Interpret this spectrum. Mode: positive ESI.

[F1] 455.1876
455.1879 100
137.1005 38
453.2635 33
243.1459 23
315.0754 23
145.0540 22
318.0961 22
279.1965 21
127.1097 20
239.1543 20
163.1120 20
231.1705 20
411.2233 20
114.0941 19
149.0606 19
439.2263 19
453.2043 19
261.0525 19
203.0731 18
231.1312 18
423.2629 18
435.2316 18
Ion formula probably C20H32NaO10+. Another ion of the same compound would help confirm this. Some main peaks are unassigned, so the spectrum may be mixed. Elutes at 4.3 min.

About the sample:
Organism listed for the study: Homo sapiens
Acquired on: maXis
Preparation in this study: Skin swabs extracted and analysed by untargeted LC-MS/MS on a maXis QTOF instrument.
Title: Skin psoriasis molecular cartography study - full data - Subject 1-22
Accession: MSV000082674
